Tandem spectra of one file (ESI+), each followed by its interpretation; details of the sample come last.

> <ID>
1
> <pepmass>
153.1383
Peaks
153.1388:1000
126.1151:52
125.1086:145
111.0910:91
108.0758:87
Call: Tentative composition C9H17N2+. tR 10.4 min.

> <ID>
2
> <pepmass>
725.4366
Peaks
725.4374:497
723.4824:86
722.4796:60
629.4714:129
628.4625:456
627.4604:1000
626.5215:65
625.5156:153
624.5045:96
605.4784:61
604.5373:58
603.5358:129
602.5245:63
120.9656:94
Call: Probably PA 34:3;O2, C37H67O10P, as [M+Na]+. Confidence 0.76. tR 10.2 min.
Assigned peaks: m/z 627.4604 C37H64NaO6+ (H3PO4 lost) | m/z 725.4374 C37H67NaO10P+ precursor

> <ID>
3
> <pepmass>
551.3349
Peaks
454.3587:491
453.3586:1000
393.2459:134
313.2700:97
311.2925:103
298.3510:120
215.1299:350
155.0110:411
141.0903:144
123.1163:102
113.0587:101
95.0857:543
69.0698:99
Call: A weak lead: PA 24:1;O, C27H51O9P, [M+H]+. Confidence 0.72. tR 8.5 min.
Assigned peaks: m/z 69.0698 C5H9+ | m/z 95.0857 C7H11+ | m/z 123.1163 C9H15+ | m/z 141.0903 C8H13O2+ | m/z 155.0110 C3H8O5P+ | m/z 453.3586 C27H49O5+ (H3PO4 lost)

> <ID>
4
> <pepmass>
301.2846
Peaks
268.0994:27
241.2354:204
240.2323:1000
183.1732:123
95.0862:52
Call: [M+H]+ of C17H36N2O2; probably lauramidopropyl dimethylamine oxide, CCCCCCCCCCCC(=O)NCCC[N+](C)(C)[O-] or a near isomer. Class: Fatty Acyls. Confidence 0.76. tR 5.9 min.
Ranked candidates for C17H36N2O2 [M+H]+: lauramidopropyl dimethylamine oxide, CCCCCCCCCCCC(=O)NCCC[N+](C)(C)[O-] 0.76 | none of these 0.24
Assigned peaks: m/z 95.0862 C7H11+ | m/z 240.2323 C15H30NO+ (C2H7NO lost)

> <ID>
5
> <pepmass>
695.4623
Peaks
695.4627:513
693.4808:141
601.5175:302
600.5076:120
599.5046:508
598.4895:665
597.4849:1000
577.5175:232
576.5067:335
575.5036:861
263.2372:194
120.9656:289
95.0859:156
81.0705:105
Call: Likely formula C37H69O8P ([M+Na]+, ion C37H69NaO8P+). tR 10.9 min.

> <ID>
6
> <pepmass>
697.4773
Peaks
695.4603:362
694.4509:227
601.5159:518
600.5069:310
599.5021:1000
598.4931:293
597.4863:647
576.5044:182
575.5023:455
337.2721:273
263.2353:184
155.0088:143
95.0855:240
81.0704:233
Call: A weak lead: PA 36:4, C39H69O8P, [M+H]+. Confidence 0.58. tR 8.9 min.
Assigned peaks: m/z 81.0704 C6H9+ | m/z 95.0855 C7H11+ | m/z 575.5023 C37H67O4+ | m/z 597.4863 C39H65O4+ (H5O4P lost) | m/z 598.4931 C39H66O4+• | m/z 599.5021 C39H67O4+ (H3PO4 lost)

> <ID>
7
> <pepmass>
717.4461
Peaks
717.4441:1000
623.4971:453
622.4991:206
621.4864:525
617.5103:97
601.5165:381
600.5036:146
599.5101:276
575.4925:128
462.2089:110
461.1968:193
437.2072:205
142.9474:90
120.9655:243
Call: Not annotated. tR 10.6 min.

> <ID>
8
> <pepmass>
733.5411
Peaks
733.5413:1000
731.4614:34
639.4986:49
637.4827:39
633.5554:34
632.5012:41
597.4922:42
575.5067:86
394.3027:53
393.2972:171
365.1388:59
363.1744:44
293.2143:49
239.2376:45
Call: Candidate ion formulas, none certain: C39H79N2O6P2+ (score 0.12, explains 90%). tR 9.9 min.

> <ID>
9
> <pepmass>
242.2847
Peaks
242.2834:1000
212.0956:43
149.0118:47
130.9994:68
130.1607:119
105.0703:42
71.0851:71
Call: Ion formula C16H36N+; adduct and structure open. tR 6.2 min.

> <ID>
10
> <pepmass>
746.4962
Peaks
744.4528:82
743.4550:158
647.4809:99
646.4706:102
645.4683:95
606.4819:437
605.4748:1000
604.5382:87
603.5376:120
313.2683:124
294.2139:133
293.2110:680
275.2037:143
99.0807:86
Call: Tentative composition C39H73NO10P+. This scan alone may not settle the call. tR 9.2 min.

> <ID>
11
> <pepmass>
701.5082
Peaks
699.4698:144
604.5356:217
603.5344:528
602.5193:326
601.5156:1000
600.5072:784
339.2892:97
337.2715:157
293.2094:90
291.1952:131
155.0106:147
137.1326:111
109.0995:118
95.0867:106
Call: No annotation. tR 9.5 min.

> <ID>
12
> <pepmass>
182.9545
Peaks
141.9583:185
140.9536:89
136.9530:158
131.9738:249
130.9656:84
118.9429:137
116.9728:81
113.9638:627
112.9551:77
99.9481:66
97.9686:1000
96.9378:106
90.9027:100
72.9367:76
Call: Likely inorganic or metal-containing ion. Confidence 0.80. tR 14.0 min.

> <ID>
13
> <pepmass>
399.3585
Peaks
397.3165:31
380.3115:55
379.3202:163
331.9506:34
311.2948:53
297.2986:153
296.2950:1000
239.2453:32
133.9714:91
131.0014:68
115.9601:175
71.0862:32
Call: Candidate ion formulas, none certain: C23H47N2O3+ (score 0.39, explains 36%). tR 7.0 min.

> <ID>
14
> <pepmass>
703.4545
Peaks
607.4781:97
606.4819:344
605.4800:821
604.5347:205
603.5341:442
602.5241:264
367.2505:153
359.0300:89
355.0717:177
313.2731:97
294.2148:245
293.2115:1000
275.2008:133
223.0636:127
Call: Ion formula C37H68O10P+; adduct and structure open. Another ion of the same compound would help confirm this. tR 10.2 min.

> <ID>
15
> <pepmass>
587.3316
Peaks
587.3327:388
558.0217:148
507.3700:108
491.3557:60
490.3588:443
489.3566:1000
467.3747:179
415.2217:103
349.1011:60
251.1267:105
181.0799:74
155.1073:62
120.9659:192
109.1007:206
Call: Probably PA 25:1;O, C28H53O9P, as [M+Na]+. Confidence 0.71. tR 8.7 min.
Assigned peaks: m/z 109.1007 C8H13+ | m/z 155.1073 C9H15O2+ | m/z 251.1267 C14H19O4+ | m/z 349.1011 C12H23NaO8P+ | m/z 415.2217 C19H37NaO6P+ | m/z 489.3566 C28H50NaO5+ (H3PO4 lost) | m/z 587.3327 C28H53NaO9P+ precursor

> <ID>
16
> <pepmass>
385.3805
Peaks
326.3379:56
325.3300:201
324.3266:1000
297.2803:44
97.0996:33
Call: Likely formula C23H48N2O2 ([M+H]+, ion C23H49N2O2+). Confidence 0.72. tR 7.9 min.
Ranked candidates for C23H48N2O2 [M+H]+: N,N-dimethyl-3-(octadecanoylamino)propan-1-amine oxide, CCCCCCCCCCCCCCCCCC(=O)NCCC[N+](C)(C)[O-] 0.49 | none of these 0.51
Assigned peaks: m/z 324.3266 C21H42NO+ (C2H7NO lost)

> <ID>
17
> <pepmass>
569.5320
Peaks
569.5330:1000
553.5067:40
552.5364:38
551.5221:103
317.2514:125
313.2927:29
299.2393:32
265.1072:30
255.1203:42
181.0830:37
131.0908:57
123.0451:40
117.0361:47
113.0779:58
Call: Mass differences fit H2O to 551.5221. tR 9.0 min.

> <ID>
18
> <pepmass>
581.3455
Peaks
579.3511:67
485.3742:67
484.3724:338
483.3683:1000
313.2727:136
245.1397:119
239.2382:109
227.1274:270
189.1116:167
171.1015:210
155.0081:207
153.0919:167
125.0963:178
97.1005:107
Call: A weak lead: PA 25:1;O2, C28H53O10P, [M+H]+. Another ion of the same compound would help confirm this. Confidence 0.55. tR 8.2 min.
Assigned peaks: m/z 97.1005 C7H13+ | m/z 125.0963 C8H13O+ | m/z 153.0919 C9H13O2+ | m/z 171.1015 C9H15O3+ | m/z 189.1116 C9H17O4+ | m/z 227.1274 C12H19O4+ | m/z 313.2727 C19H37O3+ | m/z 483.3683 C28H51O6+ (H3PO4 lost)

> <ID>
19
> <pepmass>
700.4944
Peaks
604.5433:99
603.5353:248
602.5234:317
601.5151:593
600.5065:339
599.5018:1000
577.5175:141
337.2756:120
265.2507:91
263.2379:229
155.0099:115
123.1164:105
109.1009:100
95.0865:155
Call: Not annotated. tR 9.5 min.

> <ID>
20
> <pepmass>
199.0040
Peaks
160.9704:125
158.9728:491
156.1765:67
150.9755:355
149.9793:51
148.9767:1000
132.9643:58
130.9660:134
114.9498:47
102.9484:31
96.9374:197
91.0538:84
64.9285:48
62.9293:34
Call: Likely inorganic or metal-containing ion. Confidence 0.80. tR 13.2 min.

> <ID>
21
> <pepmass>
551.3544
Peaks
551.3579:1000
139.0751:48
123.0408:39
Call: Likely formula C29H52O8 ([M+Na]+, ion C29H52NaO8+). This scan alone may not settle the call. Confidence 0.75. tR 7.7 min.
Ranked candidates for C29H52O8 [M+Na]+: CCCCCCC(C)(C)c1ccc(OCCOCCOCCOCCOCCOCCOCCO)cc1 0.34 | none of these 0.66
Assigned peaks: m/z 123.0408 C5H8NaO2+ | m/z 139.0751 C8H11O2+ | m/z 551.3579 C29H52NaO8+ precursor

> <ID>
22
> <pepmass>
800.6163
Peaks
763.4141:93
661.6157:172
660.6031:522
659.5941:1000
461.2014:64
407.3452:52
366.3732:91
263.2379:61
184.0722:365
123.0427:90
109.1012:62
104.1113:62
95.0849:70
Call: Ion formula C45H87NO8P+; adduct and structure open. Class: Glycerophospholipids. Confidence 1.00. tR 9.2 min.
Assigned peaks: m/z 95.0849 C7H11+ | m/z 109.1012 C8H13+ | m/z 184.0722 C9H12O4+• | m/z 263.2379 C18H31O+ | m/z 366.3732 C24H48NO+ | m/z 660.6031 C39H83NO4P+ | m/z 661.6157 C43H81O4+

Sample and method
Source given for the study: food metagenome
Instrument: maXis
Preparation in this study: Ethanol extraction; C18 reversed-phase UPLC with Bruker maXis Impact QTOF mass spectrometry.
Material: food
Extract: ethanol
Method: C18 RP-UPLC, Bruker maXis Impact QTOF
Project: ONR - Human Diet - QTOF
Repository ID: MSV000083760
